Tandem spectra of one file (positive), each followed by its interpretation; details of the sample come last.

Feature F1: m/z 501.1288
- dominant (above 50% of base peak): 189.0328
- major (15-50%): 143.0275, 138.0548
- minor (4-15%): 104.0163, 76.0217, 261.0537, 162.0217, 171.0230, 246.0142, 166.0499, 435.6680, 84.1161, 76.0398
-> Ion formula probably C19H25N4O10S+. (p = 0.64). Observed at 75 s.
Peak assignments: 76.0217 C2H6NS+ | 76.0398 C2H6NO2+ | 104.0163 C3H6NOS+ | 138.0548 C7H8NO2+ | 143.0275 C5H7N2OS+ | 162.0217 C5H8NO3S+ | 166.0499 C8H8NO3+

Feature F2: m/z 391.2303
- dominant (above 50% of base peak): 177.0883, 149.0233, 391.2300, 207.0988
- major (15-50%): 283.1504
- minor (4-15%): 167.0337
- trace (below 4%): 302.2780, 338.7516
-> [M+H]+ of C15H30N6O6, probably Hexa(methoxymethyl)melamine, COCN(COC)c1nc(N(COC)COC)nc(N(COC)COC)n1. Class: Organonitrogen compounds. (p = 0.79). Observed at 75 s.
Peak assignments: 149.0233 C8H5O3+ | 167.0337 C8H7O4+ | 177.0883 C7H9N6+ | 207.0988 C8H11N6O+ | 391.2300 C15H31N6O6+ precursor
Chance of each structure for C15H30N6O6 [M+H]+: Hexa(methoxymethyl)melamine, COCN(COC)c1nc(N(COC)COC)nc(N(COC)COC)n1 0.79 | not listed 0.21

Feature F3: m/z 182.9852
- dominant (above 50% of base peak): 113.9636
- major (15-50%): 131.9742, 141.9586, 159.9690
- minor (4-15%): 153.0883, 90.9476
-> Likely inorganic or metal-containing ion. (p = 0.80). Observed at 78 s.

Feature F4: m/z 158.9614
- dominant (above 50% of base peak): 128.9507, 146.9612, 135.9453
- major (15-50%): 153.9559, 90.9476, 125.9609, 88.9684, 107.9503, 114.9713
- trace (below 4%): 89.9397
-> Likely inorganic or metal-containing ion. (p = 0.80). Observed at 79 s.

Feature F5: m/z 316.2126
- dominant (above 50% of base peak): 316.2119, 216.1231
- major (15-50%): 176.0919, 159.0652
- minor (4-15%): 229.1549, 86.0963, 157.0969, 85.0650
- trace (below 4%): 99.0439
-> Tentatively COC(=O)CCC(=O)OCCN1C(C)(C)CC(O)CC1(C)C (C16H29NO5, [M+H]+). (p = 0.65). Observed at 79 s.
Peak assignments: 85.0650 C5H9O+ | 86.0963 C5H12N+ | 159.0652 C7H11O4+ | 176.0919 C7H14NO4+ | 216.1231 C10H18NO4+ | 316.2119 C16H30NO5+ precursor
Chance of each structure for C16H29NO5 [M+H]+: COC(=O)CCC(=O)OCCN1C(C)(C)CC(O)CC1(C)C 0.65 | C=C(CC(=O)OC)OOCCN1C(C)(C)CC(O)CC1(C)C 0.06 | COC(=O)CCC(=O)OCCN1C(C)(C)CCC(O)C1(C)C 0.03 | not listed 0.26

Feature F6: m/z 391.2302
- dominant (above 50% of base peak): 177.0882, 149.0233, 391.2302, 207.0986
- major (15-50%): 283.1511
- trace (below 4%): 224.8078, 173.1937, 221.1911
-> [M+H]+ of C15H30N6O6, probably Hexa(methoxymethyl)melamine, COCN(COC)c1nc(N(COC)COC)nc(N(COC)COC)n1. (p = 0.79). Observed at 80 s.
Peak assignments: 149.0233 C8H5O3+ | 177.0882 C7H9N6+ | 283.1511 C13H21N3O4+• | 391.2302 C15H31N6O6+ precursor
Chance of each structure for C15H30N6O6 [M+H]+: Hexa(methoxymethyl)melamine, COCN(COC)c1nc(N(COC)COC)nc(N(COC)COC)n1 0.79 | not listed 0.21

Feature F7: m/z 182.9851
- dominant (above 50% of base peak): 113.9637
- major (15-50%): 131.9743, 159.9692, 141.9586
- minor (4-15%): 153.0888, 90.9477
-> Likely inorganic or metal-containing ion. (p = 0.80). Observed at 83 s.

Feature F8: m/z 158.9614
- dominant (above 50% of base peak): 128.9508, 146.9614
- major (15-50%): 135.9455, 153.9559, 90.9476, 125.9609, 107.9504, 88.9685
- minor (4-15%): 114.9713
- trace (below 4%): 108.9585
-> Likely inorganic or metal-containing ion. (p = 0.80). Observed at 84 s.

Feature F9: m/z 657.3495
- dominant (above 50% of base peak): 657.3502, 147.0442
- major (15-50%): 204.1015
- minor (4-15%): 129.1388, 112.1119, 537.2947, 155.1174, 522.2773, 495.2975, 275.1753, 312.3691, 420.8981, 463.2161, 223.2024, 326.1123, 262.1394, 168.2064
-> Ion formula probably C34H49N4O9+. This scan alone may not settle the call. (p = 0.72). Observed at 84 s.
Peak assignments: 112.1119 C7H14N+ | 129.1388 C7H17N2+ | 147.0442 C9H7O2+ | 155.1174 C8H15N2O+ | 204.1015 C12H14NO2+ | 262.1394 C10H20N3O5+ | 275.1753 C16H23N2O2+ | 326.1123 C17H16N3O4+ | 495.2975 C28H39N4O4+ | 522.2773 C33H36N3O3+ | 657.3502 C34H49N4O9+ precursor

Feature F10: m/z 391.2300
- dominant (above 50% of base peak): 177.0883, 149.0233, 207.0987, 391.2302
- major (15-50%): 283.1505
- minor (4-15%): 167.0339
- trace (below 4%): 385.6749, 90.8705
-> [M+H]+ of C15H30N6O6, probably Hexa(methoxymethyl)melamine, COCN(COC)c1nc(N(COC)COC)nc(N(COC)COC)n1. Class: Organonitrogen compounds. (p = 0.79). Observed at 86 s.
Peak assignments: 149.0233 C8H5O3+ | 167.0339 C8H7O4+ | 177.0883 C7H9N6+ | 391.2302 C15H31N6O6+ precursor
Chance of each structure for C15H30N6O6 [M+H]+: Hexa(methoxymethyl)melamine, COCN(COC)c1nc(N(COC)COC)nc(N(COC)COC)n1 0.79 | not listed 0.21

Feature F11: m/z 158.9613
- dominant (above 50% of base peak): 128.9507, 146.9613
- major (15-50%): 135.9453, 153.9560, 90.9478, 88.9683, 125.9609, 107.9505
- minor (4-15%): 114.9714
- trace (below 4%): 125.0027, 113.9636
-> Likely inorganic or metal-containing ion. (p = 0.80). Observed at 89 s.

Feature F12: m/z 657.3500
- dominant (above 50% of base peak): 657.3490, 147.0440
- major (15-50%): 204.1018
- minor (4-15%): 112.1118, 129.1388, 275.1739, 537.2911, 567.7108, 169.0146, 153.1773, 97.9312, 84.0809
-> Ion formula probably C34H49N4O9+. This scan alone may not settle the call. (p = 0.72). Observed at 89 s.
Peak assignments: 84.0809 C5H10N+ | 112.1118 C7H14N+ | 129.1388 C7H17N2+ | 147.0440 C9H7O2+ | 204.1018 C12H14NO2+ | 275.1739 C16H23N2O2+ | 537.2911 C26H41N4O8+ | 657.3490 C34H49N4O9+ precursor

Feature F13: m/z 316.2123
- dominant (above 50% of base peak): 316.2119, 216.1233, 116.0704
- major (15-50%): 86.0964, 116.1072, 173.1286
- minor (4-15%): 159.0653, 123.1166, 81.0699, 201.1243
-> Tentatively COC(=O)CCC(=O)OCCN1C(C)(C)CC(O)CC1(C)C (C16H29NO5, [M+H]+). (p = 0.62). Observed at 90 s.
Peak assignments: 81.0699 C6H9+ | 86.0964 C5H12N+ | 116.0704 C5H10NO2+ | 116.1072 C6H14NO+ | 123.1166 C9H15+ | 159.0653 C7H11O4+ | 216.1233 C10H18NO4+ | 316.2119 C16H30NO5+ precursor
Chance of each structure for C16H29NO5 [M+H]+: COC(=O)CCC(=O)OCCN1C(C)(C)CC(O)CC1(C)C 0.62 | C=C(CC(=O)OC)OOCCN1C(C)(C)CC(O)CC1(C)C 0.07 | COC(=O)CCC(=O)OCCN1C(C)(C)CCC(O)C1(C)C 0.03 | not listed 0.28

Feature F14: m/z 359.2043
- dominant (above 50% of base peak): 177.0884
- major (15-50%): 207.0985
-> Formula: undetermined. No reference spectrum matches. Observed at 91 s.

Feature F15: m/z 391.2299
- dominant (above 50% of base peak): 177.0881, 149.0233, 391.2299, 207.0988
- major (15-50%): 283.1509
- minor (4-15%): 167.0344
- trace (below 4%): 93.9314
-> [M+H]+ of C15H30N6O6, probably Hexa(methoxymethyl)melamine, COCN(COC)c1nc(N(COC)COC)nc(N(COC)COC)n1. Class: Organonitrogen compounds. (p = 0.79). Observed at 91 s.
Peak assignments: 149.0233 C8H5O3+ | 177.0881 C7H9N6+ | 207.0988 C8H11N6O+ | 391.2299 C15H31N6O6+ precursor
Chance of each structure for C15H30N6O6 [M+H]+: Hexa(methoxymethyl)melamine, COCN(COC)c1nc(N(COC)COC)nc(N(COC)COC)n1 0.79 | not listed 0.21

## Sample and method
Sample origin: Zea mays
Mass spectrometer: Q-Exactive
Preparation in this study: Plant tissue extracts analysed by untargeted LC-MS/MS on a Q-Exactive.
Time: time point T1
Material: root
Treatment: uninoculated control
Study: Corn Time Laps II
Keywords: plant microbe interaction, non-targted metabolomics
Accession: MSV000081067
